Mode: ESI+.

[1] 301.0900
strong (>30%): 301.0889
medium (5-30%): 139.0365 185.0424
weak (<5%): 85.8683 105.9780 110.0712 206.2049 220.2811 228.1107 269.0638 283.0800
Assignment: Likely formula C11H18O8 ([M+Na]+, ion C11H18NaO8+). (p = 0.76). RT = 1.0 min.
Assigned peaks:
- 301.0889 = C11H18NaO8+ (precursor)
- 283.0800 = C11H16NaO7+ (loss of H2O)
- 269.0638 = C10H14NaO7+ (loss of CH4O)
- 185.0424 = C6H10NaO5+ (loss of C5H8O3)
- 139.0365 = C5H8NaO3+ (loss of C6H10O5)

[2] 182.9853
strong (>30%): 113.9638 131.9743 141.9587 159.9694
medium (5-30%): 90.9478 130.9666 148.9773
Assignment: Likely inorganic or metal-containing ion. (p = 0.80). RT = 1.1 min

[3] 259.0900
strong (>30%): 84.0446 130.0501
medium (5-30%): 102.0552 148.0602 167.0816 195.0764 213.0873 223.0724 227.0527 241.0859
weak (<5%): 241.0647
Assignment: Tentative composition C10H15N2O6+. (p = 0.62). RT = 1.0 min.
Ranked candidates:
- .gamma.-Glutamyl-L-glutamic Acid, NC(CCC(=O)NC(CCC(=O)O)C(=O)O)C(=O)O as [M+H-H2O]+ 0.18
- O=C(O)CCC1N=C(O)C(CCC(=O)O)N=C1O as [M+H]+ 0.12
- PyroGlu-Glu, O=C(O)CCC(NC(=O)C1CCC(=O)N1)C(=O)O as [M+H]+ 0.07
- something else 0.63
Assigned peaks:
- 223.0724 = C10H11N2O4+ (loss of 2 H2O)
- 213.0873 = C9H13N2O4+ (loss of CH2O2)
- 195.0764 = C9H11N2O3+ (loss of CH2O2 + H2O)
- 167.0816 = C8H11N2O2+ (loss of C2H4O4)
- 148.0602 = C5H10NO4+ (loss of C5H5NO2)
- 130.0501 = C5H8NO3+ (loss of C5H7NO3)
- 102.0552 = C4H8NO2+ (loss of C6H7NO4)
- 84.0446 = C4H6NO+ (loss of C6H9NO5)

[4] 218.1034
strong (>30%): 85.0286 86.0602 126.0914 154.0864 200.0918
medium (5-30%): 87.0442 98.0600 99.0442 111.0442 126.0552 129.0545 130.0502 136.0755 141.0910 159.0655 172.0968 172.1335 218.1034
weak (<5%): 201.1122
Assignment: Likely formula C9H15NO5 ([M+H]+, ion C9H16NO5+). This scan alone may not settle the call. (p = 0.75). RT = 1.2 min.
Assigned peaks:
- 218.1034 = C9H16NO5+ (precursor)
- 200.0918 = C9H14NO4+ (loss of H2O)
- 172.0968 = C8H14NO3+ (loss of CH2O2)
- 159.0655 = C7H11O4+ (loss of C2H5NO)
- 154.0864 = C8H12NO2+ (loss of CH2O2 + H2O)
- 141.0910 = C8H13O2+ (loss of CH3NO3)
- 136.0755 = C8H10NO+ (loss of CH6O4)
- 130.0502 = C5H8NO3+ (loss of C4H8O2)
- 129.0545 = C6H9O3+ (loss of C3H7NO2)
- 126.0914 = C7H12NO+ (loss of C2H4O4)
- 126.0552 = C6H8NO2+ (loss of C3H8O3)
- 111.0442 = C6H7O2+ (loss of C3H9NO3)
- 99.0442 = C5H7O2+ (loss of C4H9NO3)
- 98.0600 = C5H8NO+ (loss of C4H8O4)
- 87.0442 = C4H7O2+ (loss of C5H9NO3)
- 86.0602 = C4H8NO+ (loss of C5H8O4)
- 85.0286 = C4H5O2+ (loss of C5H11NO3)

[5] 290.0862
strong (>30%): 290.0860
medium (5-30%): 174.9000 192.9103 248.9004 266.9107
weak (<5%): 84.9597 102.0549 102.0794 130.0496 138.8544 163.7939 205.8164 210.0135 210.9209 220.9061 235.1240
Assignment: Tentative composition C11H16NO8+. This scan alone may not settle the call. RT = 1.3 min

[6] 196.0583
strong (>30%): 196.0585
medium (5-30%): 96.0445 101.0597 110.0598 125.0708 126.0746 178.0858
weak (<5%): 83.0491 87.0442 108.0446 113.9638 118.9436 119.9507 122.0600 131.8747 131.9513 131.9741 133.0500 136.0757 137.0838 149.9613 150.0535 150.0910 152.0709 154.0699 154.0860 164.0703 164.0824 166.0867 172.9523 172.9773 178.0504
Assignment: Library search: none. Formula: undetermined. Small ions: 87.0442 C4H7O2+. RT = 0.9 min

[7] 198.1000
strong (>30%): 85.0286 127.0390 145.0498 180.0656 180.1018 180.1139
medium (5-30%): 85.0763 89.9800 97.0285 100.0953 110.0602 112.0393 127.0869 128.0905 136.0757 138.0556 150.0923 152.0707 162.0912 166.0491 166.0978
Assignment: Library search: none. Formula: undetermined. Small ions: 150.0923 C9H12NO+, 138.0556 C7H8NO2+, 127.0869 C6H11N2O+, 85.0763 C4H9N2+. RT = 1.2 min

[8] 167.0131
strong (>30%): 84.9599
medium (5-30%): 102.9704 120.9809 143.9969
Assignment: Likely inorganic or metal-containing ion. (p = 0.80). RT = 1.2 min

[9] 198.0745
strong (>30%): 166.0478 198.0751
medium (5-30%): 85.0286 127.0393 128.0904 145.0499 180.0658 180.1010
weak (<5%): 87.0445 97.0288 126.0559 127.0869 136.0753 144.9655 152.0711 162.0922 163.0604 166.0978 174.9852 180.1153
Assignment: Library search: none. Formula: undetermined. Precursor loses CH4O to 166.0478. Small ions: 127.0393 C6H7O3+, 97.0288 C5H5O2+, 85.0286 C4H5O2+. RT = 1.3 min

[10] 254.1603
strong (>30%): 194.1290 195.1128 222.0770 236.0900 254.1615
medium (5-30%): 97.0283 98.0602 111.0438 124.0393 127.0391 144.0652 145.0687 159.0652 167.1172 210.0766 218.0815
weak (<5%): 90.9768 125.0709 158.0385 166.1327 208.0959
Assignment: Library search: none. Formula: undetermined. RT = 1.0 min

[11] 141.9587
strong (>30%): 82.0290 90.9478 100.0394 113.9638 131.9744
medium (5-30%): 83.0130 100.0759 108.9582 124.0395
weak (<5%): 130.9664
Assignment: Probably not a sample metabolite as such: iron adduct ion, FeC3H4NO2+. (p = 0.97). RT = 0.9 min

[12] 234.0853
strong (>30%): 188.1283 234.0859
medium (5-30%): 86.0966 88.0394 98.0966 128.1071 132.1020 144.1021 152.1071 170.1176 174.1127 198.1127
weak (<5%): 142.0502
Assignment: Composition C9H13N3NaO3+; not identified further. Another ion of the same compound would help confirm this. Much of the strong signal is not assigned to this ion. RT = 0.9 min

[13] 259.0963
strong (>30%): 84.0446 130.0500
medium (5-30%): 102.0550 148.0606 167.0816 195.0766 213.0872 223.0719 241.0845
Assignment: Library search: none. Formula candidates: C7H19N2O6S+ (score 0.08, explains 69%). Small ions: 102.0550 C4H8NO2+, 84.0446 C4H6NO+. RT = 0.9 min

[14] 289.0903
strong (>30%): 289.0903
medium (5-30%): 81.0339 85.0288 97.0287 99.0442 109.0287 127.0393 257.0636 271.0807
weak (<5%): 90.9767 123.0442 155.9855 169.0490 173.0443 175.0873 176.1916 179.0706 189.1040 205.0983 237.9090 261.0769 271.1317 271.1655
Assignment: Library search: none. Formula: undetermined. Precursor loses H2O to 271.0807, CH4O to 257.0636. Small ions: 127.0393 C6H7O3+, 109.0287 C6H5O2+, 97.0287 C5H5O2+, 85.0288 C4H5O2+, 81.0339 C5H5O+. RT = 0.9 min

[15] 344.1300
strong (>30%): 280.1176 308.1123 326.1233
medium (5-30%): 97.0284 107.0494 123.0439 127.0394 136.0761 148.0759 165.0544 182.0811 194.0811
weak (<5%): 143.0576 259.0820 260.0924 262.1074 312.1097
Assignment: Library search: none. Formula: undetermined. Small ions: 136.0761 C8H10NO+, 127.0394 C6H7O3+, 107.0494 C7H7O+. RT = 1.0 min

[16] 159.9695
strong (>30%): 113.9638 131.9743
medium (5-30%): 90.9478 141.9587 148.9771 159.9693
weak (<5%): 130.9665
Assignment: Likely inorganic or metal-containing ion. (p = 0.80). RT = 1.3 min

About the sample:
Species: Fusarium culmorum
Acquired on: Q-Exactive
Study design: Interaction between the fungus Fusarium culmorum and the bacterium Serratia plymuthica grown on PDA agar plates. Extracts from the interaction zone are compared with the monocultures and the medium alone using untargeted metabolomics.
Preparation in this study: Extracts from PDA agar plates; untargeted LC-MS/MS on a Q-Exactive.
Medium: PDA agar
Treatment: monoculture
Dataset: Fusarium - Serratia Interaction
